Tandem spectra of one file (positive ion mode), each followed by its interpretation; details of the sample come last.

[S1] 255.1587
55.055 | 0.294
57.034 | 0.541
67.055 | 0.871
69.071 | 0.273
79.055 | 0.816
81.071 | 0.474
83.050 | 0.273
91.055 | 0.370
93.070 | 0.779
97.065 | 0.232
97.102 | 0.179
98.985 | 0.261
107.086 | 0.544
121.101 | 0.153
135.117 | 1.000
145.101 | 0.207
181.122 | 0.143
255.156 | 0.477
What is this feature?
Likely formula C14H22O4 ([M+H]+, ion C14H23O4+). Confidence 0.72. Energy setting: 27.5.
Fragment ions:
  55.055: C4H7+
  57.034: C3H5O+
  67.055: C5H7+
  69.071: C5H9+
  79.055: C6H7+
  81.071: C6H9+
  83.050: C5H7O+
  91.055: C7H7+
  93.070: C7H9+
  97.065: C6H9O+
  97.102: C7H13+
  107.086: C8H11+
  121.101: C9H13+
  135.117: C10H15+
  145.101: C11H13+
  181.122: C11H17O2+ (loss of C3H6O2)

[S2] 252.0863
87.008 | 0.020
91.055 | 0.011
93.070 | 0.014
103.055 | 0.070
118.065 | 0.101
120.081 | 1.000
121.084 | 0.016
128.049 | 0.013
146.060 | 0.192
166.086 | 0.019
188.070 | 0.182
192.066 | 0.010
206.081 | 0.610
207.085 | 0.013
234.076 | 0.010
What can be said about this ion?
[M+H]+ of C12H13NO5, probably n-carboxyacetyl-d-phenylalanine, O=C(O)CC(=O)NC(Cc1ccccc1)C(=O)O. Class: Carboxylic acids and derivatives. Confidence 0.75. Energy setting: 27.5.
Ranked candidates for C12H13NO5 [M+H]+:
  n-carboxyacetyl-d-phenylalanine, O=C(O)CC(=O)NC(Cc1ccccc1)C(=O)O, p=75%
  something else, p=25%
Fragment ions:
  103.055: C8H7+
  118.065: C8H8N+
  120.081: C8H10N+ phenylalanine immonium
  146.060: C9H8NO+
  188.070: C11H10NO2+ (loss of CH2O2 + H2O)
  206.081: C11H12NO3+ (loss of CH2O2)

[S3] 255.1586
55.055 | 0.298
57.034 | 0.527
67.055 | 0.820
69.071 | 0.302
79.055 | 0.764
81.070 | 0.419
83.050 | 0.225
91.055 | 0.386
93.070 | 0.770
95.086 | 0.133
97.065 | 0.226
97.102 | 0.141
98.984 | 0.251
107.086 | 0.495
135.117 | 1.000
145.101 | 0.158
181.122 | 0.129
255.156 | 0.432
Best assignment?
Likely formula C14H22O4 ([M+H]+, ion C14H23O4+). Confidence 0.72. Energy setting: 27.5.
Fragment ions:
  55.055: C4H7+
  57.034: C3H5O+
  67.055: C5H7+
  69.071: C5H9+
  79.055: C6H7+
  81.070: C6H9+
  83.050: C5H7O+
  91.055: C7H7+
  93.070: C7H9+
  95.086: C7H11+
  97.065: C6H9O+
  97.102: C7H13+
  107.086: C8H11+
  135.117: C10H15+
  145.101: C11H13+
  181.122: C11H17O2+ (loss of C3H6O2)

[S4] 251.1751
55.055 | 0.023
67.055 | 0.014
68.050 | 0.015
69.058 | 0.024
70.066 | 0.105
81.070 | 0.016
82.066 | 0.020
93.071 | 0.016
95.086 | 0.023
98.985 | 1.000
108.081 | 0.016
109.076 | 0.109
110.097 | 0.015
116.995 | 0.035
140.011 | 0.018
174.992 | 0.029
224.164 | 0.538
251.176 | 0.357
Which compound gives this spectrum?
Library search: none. No confident formula. Losses from the precursor: HCN to 224.164. Fragments with one fitting formula: 109.076 C6H9N2+. Energy setting: 27.5.

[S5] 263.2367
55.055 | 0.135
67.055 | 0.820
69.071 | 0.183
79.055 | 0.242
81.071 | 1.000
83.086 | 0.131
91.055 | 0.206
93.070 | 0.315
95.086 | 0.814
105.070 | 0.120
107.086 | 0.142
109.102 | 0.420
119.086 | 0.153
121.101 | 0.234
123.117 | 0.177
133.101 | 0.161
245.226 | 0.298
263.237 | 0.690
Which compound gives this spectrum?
Composition C18H31O+; not identified further. Confidence 1.00. Energy setting: 27.5.
Fragment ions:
  55.055: C4H7+
  67.055: C5H7+
  69.071: C5H9+
  79.055: C6H7+
  81.071: C6H9+
  83.086: C6H11+
  91.055: C7H7+
  93.070: C7H9+
  95.086: C7H11+
  105.070: C8H9+
  107.086: C8H11+
  109.102: C8H13+
  119.086: C9H11+
  121.101: C9H13+
  123.117: C9H15+
  133.101: C10H13+
  245.226: C18H29+ (loss of H2O)
  263.237: C18H31O+ precursor

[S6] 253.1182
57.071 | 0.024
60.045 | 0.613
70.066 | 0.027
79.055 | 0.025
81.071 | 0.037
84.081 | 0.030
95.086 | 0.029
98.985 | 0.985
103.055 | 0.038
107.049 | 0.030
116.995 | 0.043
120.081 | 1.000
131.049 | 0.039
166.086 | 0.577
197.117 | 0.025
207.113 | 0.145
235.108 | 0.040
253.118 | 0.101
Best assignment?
[M+H]+ of C12H16N2O4; a weak lead is Ser-phe, NC(CO)C(=O)NC(Cc1ccccc1)C(=O)O or something close to it. Confidence 0.59. Energy setting: 27.5.
Ranked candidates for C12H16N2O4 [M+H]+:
  Ser-phe, NC(CO)C(=O)NC(Cc1ccccc1)C(=O)O, p=59%
  something else, p=41%
Fragment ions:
  60.045: C2H6NO+
  120.081: C8H10N+
  166.086: C9H12NO2+ (loss of C3H5NO2)
  207.113: C11H15N2O2+ (loss of CH2O2)
  235.108: C12H15N2O3+ (loss of H2O)
  253.118: C12H17N2O4+ precursor

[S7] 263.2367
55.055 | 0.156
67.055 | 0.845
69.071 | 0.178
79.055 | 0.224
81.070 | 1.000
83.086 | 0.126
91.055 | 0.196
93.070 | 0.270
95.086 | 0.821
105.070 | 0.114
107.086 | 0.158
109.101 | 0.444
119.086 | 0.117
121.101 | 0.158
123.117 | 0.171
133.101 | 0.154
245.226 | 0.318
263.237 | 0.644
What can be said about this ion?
Composition C18H31O+; not identified further. Confidence 1.00. Energy setting: 27.5.
Fragment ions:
  55.055: C4H7+
  67.055: C5H7+
  69.071: C5H9+
  79.055: C6H7+
  81.070: C6H9+
  83.086: C6H11+
  91.055: C7H7+
  93.070: C7H9+
  95.086: C7H11+
  105.070: C8H9+
  107.086: C8H11+
  109.101: C8H13+
  119.086: C9H11+
  121.101: C9H13+
  123.117: C9H15+
  133.101: C10H13+
  245.226: C18H29+ (loss of H2O)
  263.237: C18H31O+ precursor

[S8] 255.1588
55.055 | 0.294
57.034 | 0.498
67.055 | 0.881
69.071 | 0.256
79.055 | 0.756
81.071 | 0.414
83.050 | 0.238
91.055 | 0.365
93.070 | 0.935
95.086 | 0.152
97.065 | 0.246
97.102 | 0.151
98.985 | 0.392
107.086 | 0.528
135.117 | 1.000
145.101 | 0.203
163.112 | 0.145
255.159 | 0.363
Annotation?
Likely formula C14H22O4 ([M+H]+, ion C14H23O4+). Confidence 0.72. Energy setting: 27.5.
Fragment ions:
  55.055: C4H7+
  57.034: C3H5O+
  67.055: C5H7+
  69.071: C5H9+
  79.055: C6H7+
  81.071: C6H9+
  83.050: C5H7O+
  91.055: C7H7+
  93.070: C7H9+
  95.086: C7H11+
  97.065: C6H9O+
  97.102: C7H13+
  107.086: C8H11+
  135.117: C10H15+
  145.101: C11H13+
  163.112: C11H15O+ (loss of C3H8O3)
  255.159: C14H23O4+ precursor

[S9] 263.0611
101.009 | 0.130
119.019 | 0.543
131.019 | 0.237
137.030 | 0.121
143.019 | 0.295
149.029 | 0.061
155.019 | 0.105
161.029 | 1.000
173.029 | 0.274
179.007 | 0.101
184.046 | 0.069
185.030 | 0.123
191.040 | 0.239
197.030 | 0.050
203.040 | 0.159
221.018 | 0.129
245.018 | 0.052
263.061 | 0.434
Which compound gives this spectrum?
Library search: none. No confident formula. Losses from the precursor: C2H4O2 to 203.040, C5H8O4 to 131.019, C6H10O5 to 101.009. Energy setting: 27.5.

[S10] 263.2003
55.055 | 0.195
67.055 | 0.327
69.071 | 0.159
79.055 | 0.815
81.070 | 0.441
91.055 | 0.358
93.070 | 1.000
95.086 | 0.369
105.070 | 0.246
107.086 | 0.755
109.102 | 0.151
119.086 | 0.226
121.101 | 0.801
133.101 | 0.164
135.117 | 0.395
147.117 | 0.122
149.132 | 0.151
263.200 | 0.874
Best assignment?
Tentatively the lipid FA 17:3;O (C17H28O3, [M+H-H2O]+). Confidence 0.56. Energy setting: 27.5.
Fragment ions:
  55.055: C4H7+
  67.055: C5H7+
  69.071: C5H9+
  79.055: C6H7+
  81.070: C6H9+
  91.055: C7H7+
  93.070: C7H9+
  95.086: C7H11+
  105.070: C8H9+
  107.086: C8H11+
  109.102: C8H13+
  119.086: C9H11+
  121.101: C9H13+
  133.101: C10H13+
  135.117: C10H15+
  147.117: C11H15+
  149.132: C11H17+
  263.200: C17H27O2+ precursor

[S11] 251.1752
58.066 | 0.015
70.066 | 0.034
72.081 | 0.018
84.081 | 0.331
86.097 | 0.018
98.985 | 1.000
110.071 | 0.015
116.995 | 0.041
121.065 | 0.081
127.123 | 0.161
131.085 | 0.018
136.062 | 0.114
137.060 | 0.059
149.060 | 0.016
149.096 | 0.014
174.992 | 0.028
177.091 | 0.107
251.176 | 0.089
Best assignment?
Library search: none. No confident formula. Fragments with one fitting formula: 127.123 C7H15N2+, 121.065 C8H9O+, 84.081 C5H10N+. Often a marker: 84.081 (lysine or pipecolate immonium); isomers are possible. Energy setting: 27.5.

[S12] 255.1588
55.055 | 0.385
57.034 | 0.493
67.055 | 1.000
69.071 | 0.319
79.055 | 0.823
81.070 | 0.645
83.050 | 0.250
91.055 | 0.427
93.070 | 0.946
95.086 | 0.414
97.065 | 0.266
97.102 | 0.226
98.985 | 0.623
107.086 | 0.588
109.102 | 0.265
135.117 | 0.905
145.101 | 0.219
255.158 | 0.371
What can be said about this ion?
Likely formula C14H22O4 ([M+H]+, ion C14H23O4+). Confidence 0.71. Energy setting: 27.5.
Fragment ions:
  55.055: C4H7+
  57.034: C3H5O+
  67.055: C5H7+
  69.071: C5H9+
  79.055: C6H7+
  81.070: C6H9+
  83.050: C5H7O+
  91.055: C7H7+
  93.070: C7H9+
  95.086: C7H11+
  97.065: C6H9O+
  97.102: C7H13+
  107.086: C8H11+
  109.102: C8H13+
  135.117: C10H15+
  145.101: C11H13+
  255.158: C14H23O4+ precursor

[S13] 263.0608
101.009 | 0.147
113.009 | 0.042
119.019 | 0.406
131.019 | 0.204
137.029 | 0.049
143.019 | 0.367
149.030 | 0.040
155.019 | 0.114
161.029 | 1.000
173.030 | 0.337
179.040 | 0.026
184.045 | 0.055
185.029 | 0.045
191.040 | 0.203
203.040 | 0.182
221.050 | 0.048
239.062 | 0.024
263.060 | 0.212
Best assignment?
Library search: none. No confident formula. Losses from the precursor: C2H4O2 to 203.040, C5H8O4 to 131.019, C6H10O5 to 101.009. Energy setting: 27.5.

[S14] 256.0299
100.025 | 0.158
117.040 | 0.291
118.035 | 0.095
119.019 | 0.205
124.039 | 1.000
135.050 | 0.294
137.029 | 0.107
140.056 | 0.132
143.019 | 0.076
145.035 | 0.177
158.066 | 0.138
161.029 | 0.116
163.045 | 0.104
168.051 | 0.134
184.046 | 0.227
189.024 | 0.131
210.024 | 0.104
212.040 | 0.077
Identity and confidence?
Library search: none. No confident formula. Losses from the precursor: CH2O2 to 210.024. Energy setting: 27.5.

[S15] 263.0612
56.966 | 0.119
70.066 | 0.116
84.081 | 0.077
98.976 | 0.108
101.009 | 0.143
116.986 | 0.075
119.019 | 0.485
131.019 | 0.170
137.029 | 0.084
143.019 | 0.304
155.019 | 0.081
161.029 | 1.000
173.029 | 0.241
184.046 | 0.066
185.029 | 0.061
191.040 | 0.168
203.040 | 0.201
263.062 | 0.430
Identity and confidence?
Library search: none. No confident formula. Losses from the precursor: C2H4O2 to 203.040, C5H8O4 to 131.019, C6H10O5 to 101.009. Energy setting: 27.5.

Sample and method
Source given for the study: Passiflora edulis
Instrument: Q Exactive
Study: Reference metabolome of Passiflora edulis, several tissues, redundant spectra removed
